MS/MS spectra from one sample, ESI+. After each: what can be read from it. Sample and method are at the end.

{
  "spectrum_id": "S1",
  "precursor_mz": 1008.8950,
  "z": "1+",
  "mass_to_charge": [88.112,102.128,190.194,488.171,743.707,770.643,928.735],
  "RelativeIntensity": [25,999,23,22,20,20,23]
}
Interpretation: Best ion formula, uncertain: C65H118NO6+. (p = 0.79). Eluted at 14.1 min. Energy setting: 22.5.

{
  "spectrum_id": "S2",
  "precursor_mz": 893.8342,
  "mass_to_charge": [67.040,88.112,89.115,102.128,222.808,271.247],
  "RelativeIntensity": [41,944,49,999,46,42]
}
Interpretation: Low-mass fragments fit 102.128 C6H16N+, 88.112 C5H14N+. No confident formula. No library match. The spectrum may be mixed. Eluted at 14.1 min. Energy setting: 22.5.

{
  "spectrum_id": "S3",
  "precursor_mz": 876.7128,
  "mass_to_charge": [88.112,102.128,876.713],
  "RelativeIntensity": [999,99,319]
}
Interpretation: Best ion formula, uncertain: C55H96NaO6+. What was isolated is the M+1 isotope of that ion. The spectrum may be mixed. Eluted at 13.6 min. Energy setting: 22.5.

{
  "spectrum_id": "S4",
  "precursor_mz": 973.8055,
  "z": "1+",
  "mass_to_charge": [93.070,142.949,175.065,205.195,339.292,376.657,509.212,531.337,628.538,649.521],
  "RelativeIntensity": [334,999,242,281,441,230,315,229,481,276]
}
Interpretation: Ion formula C63H106NO6+; adduct and structure open. What was isolated is the M+1 isotope of that ion. Eluted at 13.8 min. Energy setting: 22.5.

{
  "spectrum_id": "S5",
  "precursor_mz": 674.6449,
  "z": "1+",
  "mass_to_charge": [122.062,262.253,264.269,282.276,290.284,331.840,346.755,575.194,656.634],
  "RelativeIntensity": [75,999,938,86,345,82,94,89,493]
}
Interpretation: Tentatively the lipid Cer 44:3;O2 (C44H83NO3, [M+H]+). (p = 0.64). Eluted at 11.5 min. Energy setting: 22.5.
Peak assignments: 262.253 C18H32N+ | 264.269 C18H34N+ | 290.284 C20H36N+ | 656.634 C44H82NO2+

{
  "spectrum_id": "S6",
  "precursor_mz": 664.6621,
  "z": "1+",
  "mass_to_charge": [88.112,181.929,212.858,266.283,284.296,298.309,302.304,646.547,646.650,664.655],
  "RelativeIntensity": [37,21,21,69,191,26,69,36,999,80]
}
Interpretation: Tentatively the lipid Cer 43:1;O2 (C43H85NO3, [M+H]+). (p = 0.58). Eluted at 12.0 min. Energy setting: 22.5.
Peak assignments: 266.283 C18H36N+ | 284.296 C18H38NO+ | 302.304 C18H40NO2+ | 646.650 C43H84NO2+ | 664.655 C43H86NO3+ precursor

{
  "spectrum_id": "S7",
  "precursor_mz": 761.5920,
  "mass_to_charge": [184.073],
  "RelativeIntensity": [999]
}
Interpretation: Likely the lipid PC 34:1 (C42H82NO8P, [M+H]+). What was isolated is the M+1 isotope of that ion. (p = 0.86) The spectrum may be mixed. Eluted at 9.9 min. Energy setting: 22.5.

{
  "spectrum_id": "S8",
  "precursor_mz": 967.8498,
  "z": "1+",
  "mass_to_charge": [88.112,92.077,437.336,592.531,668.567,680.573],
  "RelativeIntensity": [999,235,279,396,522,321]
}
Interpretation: Best ion formula, uncertain: C62H112NO6+. What was isolated is the M+1 isotope of that ion. (p = 0.84). Eluted at 14.5 min. Energy setting: 22.5.

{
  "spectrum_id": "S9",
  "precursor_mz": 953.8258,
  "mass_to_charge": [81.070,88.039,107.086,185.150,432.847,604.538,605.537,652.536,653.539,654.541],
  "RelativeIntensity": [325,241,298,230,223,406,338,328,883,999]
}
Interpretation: Best ion formula, uncertain: C60H109N2O6+. This ion alone may not settle the call. (p = 0.74). Eluted at 14.2 min. Energy setting: 22.5.
Peak assignments: 81.070 C6H9+ | 88.039 C3H6NO2+ | 107.086 C8H11+ | 605.537 C38H71NO4+• | 652.536 C38H72N2O6+• | 653.539 C42H71NO4+•

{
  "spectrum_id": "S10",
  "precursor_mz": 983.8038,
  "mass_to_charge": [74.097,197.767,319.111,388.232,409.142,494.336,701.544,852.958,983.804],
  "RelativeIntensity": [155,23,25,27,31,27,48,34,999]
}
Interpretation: Ion formula C63H108NaO6+; adduct and structure open. This ion alone may not settle the call. Eluted at 14.5 min. Energy setting: 22.5.

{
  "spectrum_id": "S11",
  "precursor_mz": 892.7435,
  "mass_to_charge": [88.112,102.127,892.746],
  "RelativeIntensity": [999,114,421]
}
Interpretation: Low-mass fragments fit 102.127 C6H16N+, 88.112 C5H14N+. No confident formula. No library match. The spectrum may be mixed. Eluted at 14.1 min. Energy setting: 22.5.

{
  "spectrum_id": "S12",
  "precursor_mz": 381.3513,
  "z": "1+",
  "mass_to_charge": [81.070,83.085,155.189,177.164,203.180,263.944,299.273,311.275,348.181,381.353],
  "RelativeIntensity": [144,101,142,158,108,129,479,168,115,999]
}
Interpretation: Low-mass fragments fit 83.085 C6H11+, 81.070 C6H9+. No confident formula. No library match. Eluted at 14.5 min. Energy setting: 22.5.

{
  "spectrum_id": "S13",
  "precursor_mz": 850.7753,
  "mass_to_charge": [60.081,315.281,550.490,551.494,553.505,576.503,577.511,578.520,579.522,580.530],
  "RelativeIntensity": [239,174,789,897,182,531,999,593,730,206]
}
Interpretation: Best ion formula, uncertain: C53H102NO6+. What was isolated is the M+2 isotope of that ion. Eluted at 14.1 min. Energy setting: 22.5.

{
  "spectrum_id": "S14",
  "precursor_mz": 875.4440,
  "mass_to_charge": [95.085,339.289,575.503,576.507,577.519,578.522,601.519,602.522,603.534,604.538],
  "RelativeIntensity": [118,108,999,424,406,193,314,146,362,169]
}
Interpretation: Low-mass fragments fit 95.085 C7H11+. No confident formula. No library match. The spectrum may be mixed. Eluted at 14.3 min. Energy setting: 22.5.

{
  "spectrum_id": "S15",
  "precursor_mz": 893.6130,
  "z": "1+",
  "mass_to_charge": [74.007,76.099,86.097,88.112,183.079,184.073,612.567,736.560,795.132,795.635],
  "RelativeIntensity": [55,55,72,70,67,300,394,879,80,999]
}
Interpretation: Losses from the precursor: H3PO4 to 795.635. Low-mass fragments fit 88.112 C5H14N+, 86.097 C5H12N+. No confident formula. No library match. Eluted at 10.0 min. Energy setting: 22.5.

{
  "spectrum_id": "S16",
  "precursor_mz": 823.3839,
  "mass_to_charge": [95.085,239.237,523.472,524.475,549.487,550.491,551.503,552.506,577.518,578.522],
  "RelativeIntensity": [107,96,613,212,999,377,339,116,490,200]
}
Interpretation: Low-mass fragments fit 95.085 C7H11+. No confident formula. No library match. The spectrum may be mixed. Eluted at 14.2 min. Energy setting: 22.5.

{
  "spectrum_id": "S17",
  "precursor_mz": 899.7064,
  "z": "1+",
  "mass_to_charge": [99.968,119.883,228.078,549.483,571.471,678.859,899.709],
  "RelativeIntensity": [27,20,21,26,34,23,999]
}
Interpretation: Best ion formula, uncertain: C57H96NaO6+. Eluted at 13.5 min. Energy setting: 22.5.
Peak assignments: 228.078 C14H12O3+• | 549.483 C33H66NaO4+ | 899.709 C57H96NaO6+ precursor

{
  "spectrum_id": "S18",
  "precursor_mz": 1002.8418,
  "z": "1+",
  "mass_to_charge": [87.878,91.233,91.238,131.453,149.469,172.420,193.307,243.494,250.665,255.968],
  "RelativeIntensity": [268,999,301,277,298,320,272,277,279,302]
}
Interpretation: Best ion formula, uncertain: C65H110NO6+. What was isolated is the M+2 isotope of that ion. Eluted at 14.3 min. Energy setting: 22.5.

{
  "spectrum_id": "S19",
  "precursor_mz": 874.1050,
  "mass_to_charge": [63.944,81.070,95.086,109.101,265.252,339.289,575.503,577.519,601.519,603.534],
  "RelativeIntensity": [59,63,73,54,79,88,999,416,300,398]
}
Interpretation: Low-mass fragments fit 109.101 C8H13+, 95.086 C7H11+, 81.070 C6H9+. No confident formula. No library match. The spectrum may be mixed. Eluted at 14.3 min. Energy setting: 22.5.

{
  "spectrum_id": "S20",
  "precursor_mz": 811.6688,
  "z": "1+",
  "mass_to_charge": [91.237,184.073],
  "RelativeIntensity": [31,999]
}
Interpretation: Ion C47H92N2O6P+, likely [M+H]+ of C47H91N2O6P; structure open. Class: Sphingolipids. (p = 0.91). Eluted at 9.9 min. Energy setting: 22.5.
Peak assignments: 184.073 C5H15NO4P+

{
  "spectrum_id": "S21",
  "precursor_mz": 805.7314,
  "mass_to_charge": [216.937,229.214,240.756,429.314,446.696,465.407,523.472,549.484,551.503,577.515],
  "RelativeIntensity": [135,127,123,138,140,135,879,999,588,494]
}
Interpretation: Best ion formula, uncertain: C51H97O6+. Eluted at 14.2 min. Energy setting: 22.5.

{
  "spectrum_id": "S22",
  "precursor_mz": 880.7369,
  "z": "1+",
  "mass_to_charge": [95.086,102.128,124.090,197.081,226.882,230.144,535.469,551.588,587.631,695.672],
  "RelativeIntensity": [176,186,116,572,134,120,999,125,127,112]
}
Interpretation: Best ion formula, uncertain: C56H98NO6+. Eluted at 13.3 min. Energy setting: 22.5.
Peak assignments: 95.086 C7H11+ | 197.081 C10H13O4+ | 535.469 C34H63O4+ | 695.672 C48H87O2+

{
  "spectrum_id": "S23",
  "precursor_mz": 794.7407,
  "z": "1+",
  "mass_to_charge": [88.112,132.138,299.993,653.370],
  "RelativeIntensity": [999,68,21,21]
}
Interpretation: Low-mass fragments fit 132.138 C7H18NO+, 88.112 C5H14N+. No confident formula. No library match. Eluted at 12.0 min. Energy setting: 22.5.

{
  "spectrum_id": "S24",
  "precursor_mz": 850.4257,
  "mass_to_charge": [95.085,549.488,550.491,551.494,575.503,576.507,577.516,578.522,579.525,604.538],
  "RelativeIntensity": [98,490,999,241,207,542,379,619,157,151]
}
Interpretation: Low-mass fragments fit 95.085 C7H11+. No confident formula. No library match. The spectrum may be mixed. Eluted at 14.2 min. Energy setting: 22.5.

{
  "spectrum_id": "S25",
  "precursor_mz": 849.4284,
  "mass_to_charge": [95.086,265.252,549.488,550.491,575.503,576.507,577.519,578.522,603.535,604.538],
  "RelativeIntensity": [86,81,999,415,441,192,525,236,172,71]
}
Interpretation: Low-mass fragments fit 95.086 C7H11+. No confident formula. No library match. The spectrum may be mixed. Eluted at 14.2 min. Energy setting: 22.5.

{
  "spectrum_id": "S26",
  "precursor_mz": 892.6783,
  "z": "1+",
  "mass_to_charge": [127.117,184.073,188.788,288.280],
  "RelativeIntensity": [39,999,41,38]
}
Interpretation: Ion C52H95NO8P+, likely [M+H]+ of C52H94NO8P; structure open. Class: Glycerophospholipids. (p = 0.82). Eluted at 10.5 min. Energy setting: 22.5.
Peak assignments: 184.073 C5H15NO4P+

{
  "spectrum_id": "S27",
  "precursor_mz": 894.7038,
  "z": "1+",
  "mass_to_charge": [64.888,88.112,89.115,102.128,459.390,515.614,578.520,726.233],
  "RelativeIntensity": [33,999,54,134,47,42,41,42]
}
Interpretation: Low-mass fragments fit 102.128 C6H16N+, 88.112 C5H14N+. No confident formula. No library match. Eluted at 14.1 min. Energy setting: 22.5.

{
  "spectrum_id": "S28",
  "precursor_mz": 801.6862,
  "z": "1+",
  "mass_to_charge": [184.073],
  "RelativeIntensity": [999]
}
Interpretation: Ion C46H94N2O6P+, likely [M+H]+ of C46H93N2O6P; structure open. Class: Sphingolipids. (p = 0.88). Eluted at 10.3 min. Energy setting: 22.5.
Peak assignments: 184.073 C5H15NO4P+

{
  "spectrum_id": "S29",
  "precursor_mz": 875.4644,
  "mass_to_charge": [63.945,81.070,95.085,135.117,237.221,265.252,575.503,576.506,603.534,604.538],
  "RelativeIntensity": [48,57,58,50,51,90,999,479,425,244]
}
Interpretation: Low-mass fragments fit 95.085 C7H11+, 81.070 C6H9+. No confident formula. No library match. The spectrum may be mixed. Eluted at 14.2 min. Energy setting: 22.5.

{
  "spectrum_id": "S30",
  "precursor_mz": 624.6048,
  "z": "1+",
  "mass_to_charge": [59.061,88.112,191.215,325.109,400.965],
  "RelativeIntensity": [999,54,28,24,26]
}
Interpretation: Low-mass fragments fit 88.112 C5H14N+, 59.061 C2H7N2+. No confident formula. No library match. Eluted at 9.8 min. Energy setting: 22.5.

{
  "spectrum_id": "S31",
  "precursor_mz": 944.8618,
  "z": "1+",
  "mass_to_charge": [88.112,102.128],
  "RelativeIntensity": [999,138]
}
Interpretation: Best ion formula, uncertain: C60H114NO6+. (p = 0.68). Eluted at 14.2 min. Energy setting: 22.5.

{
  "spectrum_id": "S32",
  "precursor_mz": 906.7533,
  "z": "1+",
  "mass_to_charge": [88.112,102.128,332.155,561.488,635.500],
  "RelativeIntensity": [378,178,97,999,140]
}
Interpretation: Best ion formula, uncertain: C58H100NO6+. Class: Glycerolipids. (p = 0.82). Eluted at 13.3 min. Energy setting: 22.5.
Peak assignments: 561.488 C36H65O4+ | 635.500 C42H67O4+

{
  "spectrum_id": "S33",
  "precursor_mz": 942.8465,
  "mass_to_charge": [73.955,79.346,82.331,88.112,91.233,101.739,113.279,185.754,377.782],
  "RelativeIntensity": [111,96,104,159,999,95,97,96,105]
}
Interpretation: Best ion formula, uncertain: C60H112NO6+. Some main peaks are unassigned, so the spectrum may be mixed. Eluted at 14.4 min. Energy setting: 22.5.

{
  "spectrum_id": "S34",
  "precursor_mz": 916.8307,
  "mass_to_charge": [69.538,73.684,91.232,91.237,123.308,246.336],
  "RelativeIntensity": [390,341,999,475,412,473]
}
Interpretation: Best ion formula, uncertain: C58H110NO6+. A better scan would help confirm this. Some main peaks are unassigned, so the spectrum may be mixed. Eluted at 14.3 min. Energy setting: 22.5.

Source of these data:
Sample origin: Homo sapiens
Mass spectrometer: Thermo Q Exactive Orbitrap
Study design: Monophasic lipid extraction was characterised in HepG2 cancer cells. Cells were treated with a desaturase inhibitor for 24 h and compared with untreated controls to see changes in lipid families.
Method: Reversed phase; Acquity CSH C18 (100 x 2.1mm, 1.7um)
Material: HepG2 cells
Treatment: untreated control
Time: 24 h
Strain: HepG2
Data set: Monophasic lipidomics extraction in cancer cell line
